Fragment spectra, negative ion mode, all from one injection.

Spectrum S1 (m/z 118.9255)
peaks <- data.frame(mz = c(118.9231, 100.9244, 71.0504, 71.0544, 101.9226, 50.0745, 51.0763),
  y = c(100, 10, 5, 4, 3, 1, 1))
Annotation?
Reads as inorganic or metal-containing ion. The spectrum may be mixed. Elutes at 591 s. Collision energy 21.5.

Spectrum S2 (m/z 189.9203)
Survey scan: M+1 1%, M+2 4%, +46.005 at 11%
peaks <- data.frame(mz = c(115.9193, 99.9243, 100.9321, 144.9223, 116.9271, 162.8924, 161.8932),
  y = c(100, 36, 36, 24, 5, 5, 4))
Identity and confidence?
Reads as inorganic or metal-containing ion. Elutes at 591 s. Collision energy 21.5.

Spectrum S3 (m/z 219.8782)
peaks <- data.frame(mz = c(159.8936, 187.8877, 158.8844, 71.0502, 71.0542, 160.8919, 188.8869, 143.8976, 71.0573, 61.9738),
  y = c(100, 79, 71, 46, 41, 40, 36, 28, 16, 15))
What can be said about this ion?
Reads as inorganic or metal-containing ion. Elutes at 592 s. Collision energy 21.5.

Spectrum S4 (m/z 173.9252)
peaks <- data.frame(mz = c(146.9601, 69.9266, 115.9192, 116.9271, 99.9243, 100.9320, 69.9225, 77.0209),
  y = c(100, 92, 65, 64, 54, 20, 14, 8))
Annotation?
Reads as inorganic or metal-containing ion. Elutes at 592 s. Collision energy 21.5.

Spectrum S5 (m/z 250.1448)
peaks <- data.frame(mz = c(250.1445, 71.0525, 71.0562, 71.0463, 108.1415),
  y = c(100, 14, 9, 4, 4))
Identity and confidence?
Reads as inorganic or metal-containing ion. A better scan would help confirm this. Elutes at 592 s. Collision energy 21.5.

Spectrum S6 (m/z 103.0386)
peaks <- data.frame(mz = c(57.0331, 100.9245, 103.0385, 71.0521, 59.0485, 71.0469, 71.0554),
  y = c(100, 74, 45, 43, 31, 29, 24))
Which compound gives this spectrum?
Neutral losses: CO2 to 59.0485, CH2O2 to 57.0331. The spectrum may be mixed. Elutes at 594 s. Collision energy 21.5.

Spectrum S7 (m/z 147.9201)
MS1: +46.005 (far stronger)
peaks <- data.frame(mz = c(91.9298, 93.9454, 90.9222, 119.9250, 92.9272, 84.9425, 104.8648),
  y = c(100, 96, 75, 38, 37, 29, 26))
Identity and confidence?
Reads as inorganic or metal-containing ion. Elutes at 594 s. Collision energy 21.5.

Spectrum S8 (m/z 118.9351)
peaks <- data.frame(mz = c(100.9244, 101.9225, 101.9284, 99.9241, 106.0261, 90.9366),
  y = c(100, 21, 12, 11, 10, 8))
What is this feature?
Reads as inorganic or metal-containing ion. The spectrum may be mixed. Elutes at 594 s. Collision energy 21.5.

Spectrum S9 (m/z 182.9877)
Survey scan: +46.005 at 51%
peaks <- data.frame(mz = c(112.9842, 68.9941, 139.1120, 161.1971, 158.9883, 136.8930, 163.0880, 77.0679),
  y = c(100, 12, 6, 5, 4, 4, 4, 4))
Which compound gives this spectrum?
Reads as inorganic or metal-containing ion. Elutes at 594 s. Collision energy 21.5.

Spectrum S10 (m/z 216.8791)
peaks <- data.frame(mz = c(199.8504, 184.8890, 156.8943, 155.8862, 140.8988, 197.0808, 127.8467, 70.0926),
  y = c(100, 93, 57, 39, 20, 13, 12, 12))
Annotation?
Reads as inorganic or metal-containing ion. The spectrum may be mixed. Elutes at 594 s. Collision energy 21.5.

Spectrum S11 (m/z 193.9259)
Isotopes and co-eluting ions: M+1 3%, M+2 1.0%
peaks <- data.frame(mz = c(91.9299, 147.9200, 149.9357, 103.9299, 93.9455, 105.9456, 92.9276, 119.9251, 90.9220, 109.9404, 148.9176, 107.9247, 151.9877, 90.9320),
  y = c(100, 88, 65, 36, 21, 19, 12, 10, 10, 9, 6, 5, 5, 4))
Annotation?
Reads as inorganic or metal-containing ion. Elutes at 595 s. Collision energy 21.5.

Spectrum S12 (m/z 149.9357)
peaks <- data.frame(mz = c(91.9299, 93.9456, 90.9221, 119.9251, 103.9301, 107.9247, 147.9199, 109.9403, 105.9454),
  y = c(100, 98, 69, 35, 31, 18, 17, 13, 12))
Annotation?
Reads as inorganic or metal-containing ion. Elutes at 595 s. Collision energy 21.5.

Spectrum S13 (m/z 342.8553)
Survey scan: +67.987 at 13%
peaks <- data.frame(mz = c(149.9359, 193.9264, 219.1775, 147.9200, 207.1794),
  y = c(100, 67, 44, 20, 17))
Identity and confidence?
Reads as inorganic or metal-containing ion. Elutes at 595 s. Collision energy 21.5.

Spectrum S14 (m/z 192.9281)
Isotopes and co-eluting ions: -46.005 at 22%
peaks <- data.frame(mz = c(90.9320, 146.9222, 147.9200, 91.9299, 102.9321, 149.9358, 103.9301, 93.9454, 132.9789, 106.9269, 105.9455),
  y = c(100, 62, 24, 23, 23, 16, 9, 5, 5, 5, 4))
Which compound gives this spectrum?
Reads as inorganic or metal-containing ion. Elutes at 596 s. Collision energy 21.5.

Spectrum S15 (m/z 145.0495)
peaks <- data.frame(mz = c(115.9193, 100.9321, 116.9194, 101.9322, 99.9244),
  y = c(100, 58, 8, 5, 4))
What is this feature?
Reads as inorganic or metal-containing ion. The spectrum may be mixed. Elutes at 596 s. Collision energy 21.5.

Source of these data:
Sample origin: Solanum lycopersicum
Acquired on: Thermo Q Exactive Plus Orbitrap
Study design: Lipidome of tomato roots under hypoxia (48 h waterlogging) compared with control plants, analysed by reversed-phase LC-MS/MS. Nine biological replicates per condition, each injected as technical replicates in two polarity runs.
Strain: Moneymaker
Method: C30 reversed phase, negative mode
Material: roots
Extract: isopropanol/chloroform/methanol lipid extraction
Treatment: control (no waterlogging)
Data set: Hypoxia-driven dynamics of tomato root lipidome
